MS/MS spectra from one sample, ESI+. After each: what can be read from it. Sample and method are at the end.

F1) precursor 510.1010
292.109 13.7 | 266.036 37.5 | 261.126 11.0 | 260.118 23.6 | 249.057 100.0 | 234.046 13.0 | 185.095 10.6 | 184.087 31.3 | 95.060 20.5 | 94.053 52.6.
Small ions: 95.060 C5H7N2+. tR 3.4 min.

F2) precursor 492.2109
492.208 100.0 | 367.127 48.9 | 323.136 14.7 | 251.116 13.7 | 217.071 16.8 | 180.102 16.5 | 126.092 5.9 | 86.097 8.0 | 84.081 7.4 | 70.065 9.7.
Small ions: 126.092 C7H12NO+, 86.097 C5H12N+, 84.081 C5H10N+, 70.065 C4H8N+. Often a marker: 86.097 (leucine or isoleucine immonium), 84.081 (lysine or pipecolate immonium), 70.065 (proline immonium); isomers are possible. tR 3.5 min.

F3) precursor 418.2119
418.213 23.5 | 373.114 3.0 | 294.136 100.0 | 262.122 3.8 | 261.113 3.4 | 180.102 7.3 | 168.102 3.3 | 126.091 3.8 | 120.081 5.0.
Ranked ion formulas (unconfirmed): C25H28N3O3+, score 0.77. If right, neutral C25H27N3O3, [M+H]+. Under C25H28N3O3+: fragment formulas: 180.102 C10H14NO2+, 120.081 C8H10N+. tR 3.6 min.

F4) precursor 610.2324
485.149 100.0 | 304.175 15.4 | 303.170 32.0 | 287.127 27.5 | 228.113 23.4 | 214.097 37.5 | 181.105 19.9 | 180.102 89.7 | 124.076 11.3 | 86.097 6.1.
Small ions: 124.076 C7H10NO+, 86.097 C5H12N+. tR 3.6 min.

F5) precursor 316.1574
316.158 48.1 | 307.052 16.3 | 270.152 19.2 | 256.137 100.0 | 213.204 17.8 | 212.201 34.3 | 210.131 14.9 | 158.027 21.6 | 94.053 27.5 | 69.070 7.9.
Neutral losses: CH2O2 to 270.152, C2H4O2 to 256.137. Ranked ion formulas (unconfirmed): C15H26NO4S+, score 0.81. If right, neutral C15H25NO4S, [M+H]+. Under C15H26NO4S+: assigned ions: 270.152 C14H24NO2S+, 256.137 C13H22NO2S+, 212.201 C13H26NO+, 210.131 C12H20NS+, 158.027 C6H8NO2S+, 69.070 C5H9+. tR 3.7 min.

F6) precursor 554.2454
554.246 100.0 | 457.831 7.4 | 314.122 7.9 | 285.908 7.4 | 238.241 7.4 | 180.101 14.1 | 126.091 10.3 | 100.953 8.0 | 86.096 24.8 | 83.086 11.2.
Small ions: 126.091 C7H12NO+, 86.096 C5H12N+, 83.086 C6H11+. Often a marker: 86.096 (leucine or isoleucine immonium); isomers are possible. tR 3.7 min.

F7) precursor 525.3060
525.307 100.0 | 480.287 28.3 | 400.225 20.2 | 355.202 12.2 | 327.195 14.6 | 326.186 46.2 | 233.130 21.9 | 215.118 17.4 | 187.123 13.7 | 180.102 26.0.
No annotation. tR 3.7 min.

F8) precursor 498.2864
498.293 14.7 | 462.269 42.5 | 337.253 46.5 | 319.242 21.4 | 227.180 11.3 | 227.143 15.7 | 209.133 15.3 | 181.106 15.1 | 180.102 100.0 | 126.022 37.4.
Ranked ion formulas (unconfirmed): C26H44NO6S+, score 0.36. tR 3.7 min.

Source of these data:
Sample origin: Homo sapiens
MS platform: Q Exactive
Sample metadata: treatment: Rox diet; material: feces; time: day 0 of diet; clinical group: rheumatoid arthritis
Title: Pilot Data - Human Rheumatoid arthritis
Keywords: blood serum, blood plasma, fecal, human, metabolomics
Repository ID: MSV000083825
